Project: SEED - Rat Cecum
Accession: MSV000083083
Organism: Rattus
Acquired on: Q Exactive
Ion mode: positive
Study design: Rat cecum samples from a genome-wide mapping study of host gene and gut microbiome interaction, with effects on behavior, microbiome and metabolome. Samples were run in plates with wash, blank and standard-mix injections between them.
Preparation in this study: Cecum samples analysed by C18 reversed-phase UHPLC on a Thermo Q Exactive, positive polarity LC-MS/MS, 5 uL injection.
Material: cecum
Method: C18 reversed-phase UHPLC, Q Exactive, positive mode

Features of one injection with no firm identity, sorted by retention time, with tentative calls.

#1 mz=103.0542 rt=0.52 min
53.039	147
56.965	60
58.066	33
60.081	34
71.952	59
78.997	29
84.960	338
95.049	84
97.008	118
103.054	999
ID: Composition C8H7+; not identified further. This scan alone may not settle the call.

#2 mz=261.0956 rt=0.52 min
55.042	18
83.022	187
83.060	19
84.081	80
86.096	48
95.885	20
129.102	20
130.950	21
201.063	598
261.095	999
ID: Fragments with one fitting formula: 86.096 C5H12N+, 84.081 C5H10N+. Candidate ion formulas, none certain: C10H14N4NaO3+, score 0.11.

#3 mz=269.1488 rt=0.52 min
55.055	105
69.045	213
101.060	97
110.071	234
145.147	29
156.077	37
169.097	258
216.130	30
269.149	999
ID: Tentative composition C13H21N2O4+. Another ion of the same compound would help confirm this.

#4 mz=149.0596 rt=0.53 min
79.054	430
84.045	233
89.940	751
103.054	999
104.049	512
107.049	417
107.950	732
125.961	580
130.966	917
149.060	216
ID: Mass differences fit C2H2O to 107.049, CH2O2 to 103.054. Likely formula C9H8O2 ([M+H]+, ion C9H9O2+). Some main peaks are unassigned, so the spectrum may be mixed.

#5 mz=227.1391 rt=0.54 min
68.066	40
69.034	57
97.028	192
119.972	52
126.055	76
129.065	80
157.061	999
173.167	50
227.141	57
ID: [M+H]+ of C11H18N2O3; best candidate, uncertain: pentobarbital, CCCC(C)C1(CC)C(=O)NC(=O)NC1=O.
Chance of each structure for C11H18N2O3 [M+H]+: 0.60 pentobarbital, CCCC(C)C1(CC)C(=O)NC(=O)NC1=O; 0.14 Amobarbital, CCC1(CCC(C)C)C(=O)N=C(O)NC1=O; 0.08 5-ethyl-5-pentan-3-yl-1,3-diazinane-2,4,6-trione, CCC(CC)C1(CC)C(=O)NC(=O)NC1=O; 0.18 none of these

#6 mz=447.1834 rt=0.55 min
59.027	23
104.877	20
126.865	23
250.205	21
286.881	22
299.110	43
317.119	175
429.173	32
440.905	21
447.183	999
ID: Mass differences fit H2O to 429.173. Tentative composition C18H32NaO11+. This scan alone may not settle the call.
Chance of each structure for C18H32O11 [M+Na]+: 0.09 OCC1CC(O)CC(OC2COC(COC3OC(CO)C(O)CC3O)C(O)C2)O1; 0.04 OCC1CC(O)CC(OC2C(O)CC(OC3C(O)CCOC3CO)OC2CO)O1; 0.87 none of these

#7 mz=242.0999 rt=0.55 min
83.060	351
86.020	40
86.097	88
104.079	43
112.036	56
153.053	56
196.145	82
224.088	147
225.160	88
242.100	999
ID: Mass differences fit H2O to 224.088. Composition C9H17NNaO5+; not identified further. This scan alone may not settle the call.

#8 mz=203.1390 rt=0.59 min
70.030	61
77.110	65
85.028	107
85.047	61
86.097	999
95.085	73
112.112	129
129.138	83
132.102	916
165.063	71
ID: Tentatively Ala-Leu, CC(C)CC(NC(=O)C(C)N)C(=O)O or a related isomer (C9H18N2O3, [M+H]+).
Chance of each structure for C9H18N2O3 [M+H]+: 0.60 Ala-Leu, CC(C)CC(NC(=O)C(C)N)C(=O)O; 0.05 Ala-Ile, CCC(C)C(NC(=O)C(C)N)C(=O)O; 0.35 none of these

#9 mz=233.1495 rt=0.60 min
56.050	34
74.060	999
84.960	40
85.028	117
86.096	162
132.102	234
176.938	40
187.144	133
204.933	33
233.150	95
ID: Mass differences fit CH2O2 to 187.144. Likely formula C10H20N2O4 ([M+H]+, ion C10H21N2O4+).
Chance of each structure for C10H20N2O4 [M+H]+: 0.30 Threonylleucine, CC(C)CC(NC(=O)C(N)C(C)O)C(=O)O; 0.10 Thr-Ile, CCC(C)C(NC(=O)C(N)C(C)O)C(=O)O; 0.60 none of these

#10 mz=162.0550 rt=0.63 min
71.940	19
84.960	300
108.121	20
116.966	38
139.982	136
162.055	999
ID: Tentative composition C9H8NO2+. This scan alone may not settle the call.

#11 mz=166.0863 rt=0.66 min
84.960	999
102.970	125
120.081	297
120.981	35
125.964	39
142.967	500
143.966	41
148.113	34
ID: Mass differences fit CH2O2 to 120.081. Composition C9H12NO2+; not identified further. Some main peaks are unassigned, so the spectrum may be mixed.

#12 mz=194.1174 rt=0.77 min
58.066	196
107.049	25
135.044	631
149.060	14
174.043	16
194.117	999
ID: Mass differences fit C3H9N to 135.044. [M]+ of C11H16NO2; best candidate, uncertain: (4-carboxyphenyl)methyl-trimethylazanium, C[N+](C)(C)Cc1ccc(C(=O)O)cc1.
Chance of each structure for C11H16NO2 [M]+: 0.58 (4-carboxyphenyl)methyl-trimethylazanium, C[N+](C)(C)Cc1ccc(C(=O)O)cc1; 0.06 (3-carboxyphenyl)methyl-trimethylazanium, C[N+](C)(C)Cc1cccc(C(=O)O)c1; 0.36 none of these

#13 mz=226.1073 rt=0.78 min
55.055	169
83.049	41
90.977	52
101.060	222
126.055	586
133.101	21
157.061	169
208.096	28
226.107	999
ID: Tentative composition C11H16NO4+.
Chance of each structure for C11H15NO4 [M+H]+: 0.35 5-(3-hydroxy-2-methyl-4-oxo-1-pyridinyl)pentanoic acid, Cc1c(O)c(=O)ccn1CCCCC(=O)O; 0.65 none of these

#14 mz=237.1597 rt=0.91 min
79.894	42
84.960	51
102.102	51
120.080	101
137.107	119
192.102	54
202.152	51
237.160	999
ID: Mass differences fit C2H7N to 192.102. Tentative composition C13H21N2O2+.

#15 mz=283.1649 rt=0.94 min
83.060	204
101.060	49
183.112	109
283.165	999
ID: Tentative composition C14H23N2O4+. This scan alone may not settle the call.

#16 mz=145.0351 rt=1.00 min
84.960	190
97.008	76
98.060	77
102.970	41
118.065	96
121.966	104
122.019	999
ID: Not annotated.

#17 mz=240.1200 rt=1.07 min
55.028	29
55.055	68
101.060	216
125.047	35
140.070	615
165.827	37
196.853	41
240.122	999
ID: Likely formula C12H17NO4 ([M+H]+, ion C12H18NO4+).

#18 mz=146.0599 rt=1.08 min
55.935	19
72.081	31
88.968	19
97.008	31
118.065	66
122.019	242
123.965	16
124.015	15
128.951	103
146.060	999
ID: Mass differences fit CO to 118.065. Tentative composition C9H8NO+. This scan alone may not settle the call.

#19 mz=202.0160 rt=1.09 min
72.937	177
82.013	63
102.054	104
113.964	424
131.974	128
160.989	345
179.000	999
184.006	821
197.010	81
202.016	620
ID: Reads as iron adduct ion (FeC6H12NO3+).

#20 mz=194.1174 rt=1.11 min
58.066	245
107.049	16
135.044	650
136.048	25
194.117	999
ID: Mass differences fit C3H9N to 135.044. [M]+ of C11H16NO2; best candidate, uncertain: (4-carboxyphenyl)methyl-trimethylazanium, C[N+](C)(C)Cc1ccc(C(=O)O)cc1.
Chance of each structure for C11H16NO2 [M]+: 0.58 (4-carboxyphenyl)methyl-trimethylazanium, C[N+](C)(C)Cc1ccc(C(=O)O)cc1; 0.06 (3-carboxyphenyl)methyl-trimethylazanium, C[N+](C)(C)Cc1cccc(C(=O)O)c1; 0.36 none of these

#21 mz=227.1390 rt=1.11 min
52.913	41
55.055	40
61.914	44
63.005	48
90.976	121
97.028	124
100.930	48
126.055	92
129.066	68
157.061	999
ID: [M+H]+ of C11H18N2O3; best candidate, uncertain: pentobarbital, CCCC(C)C1(CC)C(=O)NC(=O)NC1=O.
Chance of each structure for C11H18N2O3 [M+H]+: 0.60 pentobarbital, CCCC(C)C1(CC)C(=O)NC(=O)NC1=O; 0.14 Amobarbital, CCC1(CCC(C)C)C(=O)N=C(O)NC1=O; 0.08 5-ethyl-5-pentan-3-yl-1,3-diazinane-2,4,6-trione, CCC(CC)C1(CC)C(=O)NC(=O)NC1=O; 0.18 none of these

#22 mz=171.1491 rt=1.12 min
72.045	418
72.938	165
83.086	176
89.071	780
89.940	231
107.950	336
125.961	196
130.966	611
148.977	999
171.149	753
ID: Tentative composition C9H19N2O+. Some main peaks are unassigned, so the spectrum may be mixed.

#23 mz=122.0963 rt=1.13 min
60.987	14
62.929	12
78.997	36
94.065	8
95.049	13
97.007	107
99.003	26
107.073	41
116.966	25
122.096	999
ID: Tentative composition C8H12N+.

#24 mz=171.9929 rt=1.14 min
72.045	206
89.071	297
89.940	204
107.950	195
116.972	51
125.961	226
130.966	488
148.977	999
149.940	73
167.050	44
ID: Reads as inorganic or metal-containing ion.

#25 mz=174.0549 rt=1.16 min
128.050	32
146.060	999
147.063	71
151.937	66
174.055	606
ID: Mass differences fit CO to 146.060. Likely 2-quinolinecarboxylic acid, O=C(O)c1ccc2ccccc2n1 (C10H7NO2, [M+H]+).
Chance of each structure for C10H7NO2 [M+H]+: 0.71 2-quinolinecarboxylic acid, O=C(O)c1ccc2ccccc2n1; 0.29 none of these

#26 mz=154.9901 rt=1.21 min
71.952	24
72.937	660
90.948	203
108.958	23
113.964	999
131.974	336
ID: Reads as inorganic or metal-containing ion.

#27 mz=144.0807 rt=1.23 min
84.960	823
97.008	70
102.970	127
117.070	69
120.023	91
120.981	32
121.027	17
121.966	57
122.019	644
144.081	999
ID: Reads as inorganic or metal-containing ion. This scan alone may not settle the call.

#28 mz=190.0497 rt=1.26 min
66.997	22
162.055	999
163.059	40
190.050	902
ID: Mass differences fit CO to 162.055. Likely formula C10H7NO3 ([M+H]+, ion C10H8NO3+).
Chance of each structure for C10H7NO3 [M+H]+: 0.38 Kynurenic acid, O=C(O)c1cc(=O)c2ccccc2[nH]1; 0.07 (8-hydroxyquinolin-2-yl) formate, O=COc1ccc2cccc(O)c2n1; 0.03 8-hydroxy-2-quinolinecarboxylic acid, O=C(O)c1ccc2cccc(O)c2n1; 0.52 none of these

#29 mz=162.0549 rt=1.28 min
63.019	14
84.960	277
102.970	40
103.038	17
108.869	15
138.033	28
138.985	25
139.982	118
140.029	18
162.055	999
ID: Tentative composition C9H8NO2+. Possibly formed in the source.

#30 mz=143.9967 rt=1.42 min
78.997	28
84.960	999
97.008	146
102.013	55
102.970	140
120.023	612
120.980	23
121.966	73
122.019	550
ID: Reads as inorganic or metal-containing ion. This scan alone may not settle the call.
